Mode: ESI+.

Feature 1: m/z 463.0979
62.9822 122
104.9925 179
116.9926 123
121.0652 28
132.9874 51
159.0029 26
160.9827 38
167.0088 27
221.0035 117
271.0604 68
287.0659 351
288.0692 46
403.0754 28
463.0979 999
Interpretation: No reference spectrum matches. No confident formula. Mass differences fit C6H8O6 to 287.0659. Small ions: 121.0652 C8H9O+. RT 234 s.

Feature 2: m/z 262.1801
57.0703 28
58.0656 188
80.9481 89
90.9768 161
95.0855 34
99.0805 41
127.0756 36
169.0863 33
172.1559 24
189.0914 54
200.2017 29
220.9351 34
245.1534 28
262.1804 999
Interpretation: Ion formula C16H24NO2+; adduct and structure open. RT 236 s.

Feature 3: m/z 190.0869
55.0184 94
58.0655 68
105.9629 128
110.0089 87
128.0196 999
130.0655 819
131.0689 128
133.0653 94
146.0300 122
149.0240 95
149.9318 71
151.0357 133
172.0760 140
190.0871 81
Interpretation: Ion formula C11H12NO2+; adduct and structure open. Some main peaks are unassigned, so the spectrum may be mixed. RT 271 s.

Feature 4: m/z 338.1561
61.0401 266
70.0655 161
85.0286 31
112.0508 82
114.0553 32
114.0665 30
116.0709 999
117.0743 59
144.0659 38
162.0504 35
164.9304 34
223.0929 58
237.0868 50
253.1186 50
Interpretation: Likely formula C12H23N3O8 ([M+H]+, ion C12H24N3O8+). RT 41 s.
Peak assignments: 70.0655 C4H8N+; 112.0508 C4H6N3O+; 116.0709 C5H10NO2+; 223.0929 C7H15N2O6+; 237.0868 C11H13N2O4+

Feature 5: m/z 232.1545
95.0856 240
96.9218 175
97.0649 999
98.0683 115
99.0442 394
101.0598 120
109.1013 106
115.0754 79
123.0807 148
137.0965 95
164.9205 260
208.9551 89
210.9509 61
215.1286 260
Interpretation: Likely formula C11H18O4 ([M+NH4]+, ion C11H22NO4+). RT 259 s.
Peak assignments: 95.0856 C7H11+; 97.0649 C6H9O+; 99.0442 C5H7O2+; 101.0598 C5H9O2+; 109.1013 C8H13+; 115.0754 C6H11O2+; 123.0807 C8H11O+; 137.0965 C9H13O+; 215.1286 C11H19O4+

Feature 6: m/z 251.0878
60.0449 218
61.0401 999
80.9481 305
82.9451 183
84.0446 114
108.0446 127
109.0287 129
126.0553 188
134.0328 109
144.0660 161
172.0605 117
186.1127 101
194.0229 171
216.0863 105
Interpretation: Tentative composition C8H15N2O7+. RT 45 s.
Peak assignments: 60.0449 C2H6NO+; 84.0446 C4H6NO+; 108.0446 C6H6NO+; 109.0287 C6H5O2+; 126.0553 C6H8NO2+; 144.0660 C6H10NO3+; 172.0605 C7H10NO4+

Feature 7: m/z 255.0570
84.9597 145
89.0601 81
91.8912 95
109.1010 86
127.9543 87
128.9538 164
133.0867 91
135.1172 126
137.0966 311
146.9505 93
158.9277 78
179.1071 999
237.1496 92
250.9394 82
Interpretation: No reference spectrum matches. No confident formula. RT 240 s.

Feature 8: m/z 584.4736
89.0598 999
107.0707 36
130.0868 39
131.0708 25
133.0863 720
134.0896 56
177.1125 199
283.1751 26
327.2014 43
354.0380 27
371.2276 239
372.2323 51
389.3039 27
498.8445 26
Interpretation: Tentatively CCCCCCCCCCCCCCOCCOCCOCCOCCOCCOCCOCCOCCO or a related isomer (C30H62O9, [M+NH4]+). RT 451 s.
Peak assignments: 89.0598 C4H9O2+; 133.0863 C6H13O3+; 177.1125 C8H17O4+; 327.2014 C14H31O8+; 371.2276 C16H35O9+
Structure candidates for C30H62O9 [M+NH4]+, most likely first: CCCCCCCCCCCCCCOCCOCCOCCOCCOCCOCCOCCOCCO (0.59); something else (0.41)

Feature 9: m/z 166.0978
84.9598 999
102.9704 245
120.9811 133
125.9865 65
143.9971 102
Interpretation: Ion formula C8H12N3O+; adduct and structure open. A better scan would help confirm this. Some main peaks are unassigned, so the spectrum may be mixed. RT 592 s.

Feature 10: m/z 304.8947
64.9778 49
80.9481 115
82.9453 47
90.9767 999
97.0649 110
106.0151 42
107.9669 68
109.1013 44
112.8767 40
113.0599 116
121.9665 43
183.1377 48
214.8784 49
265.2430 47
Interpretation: Likely inorganic or metal-containing ion. RT 271 s.

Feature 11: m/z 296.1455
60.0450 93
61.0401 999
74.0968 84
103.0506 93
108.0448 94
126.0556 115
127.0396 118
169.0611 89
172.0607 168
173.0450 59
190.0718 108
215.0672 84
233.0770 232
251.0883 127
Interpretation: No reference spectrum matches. Tentative formulas, best first: C10H22N3O7+, score 0.16. Mass differences fit C2H7N to 251.0883. Small ions: 126.0556 C6H8NO2+, 103.0506 C3H7N2O2+, 74.0968 C4H12N+, 60.0450 C2H6NO+. RT 44 s.

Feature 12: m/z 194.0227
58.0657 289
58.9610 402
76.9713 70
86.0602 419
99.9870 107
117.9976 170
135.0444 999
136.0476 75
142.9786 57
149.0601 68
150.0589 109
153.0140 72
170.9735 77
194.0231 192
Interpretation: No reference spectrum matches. No confident formula. Small ions: 86.0602 C4H8NO+, 58.0657 C3H8N+. RT 52 s.

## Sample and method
Sample origin: Rattus norvegicus
Acquired on: Q Exactive
Run details: sex: female; time: baseline
Dataset: Nicotine Feeding Response Metabolomics
Keywords: nicotine, untargetted metabolomics
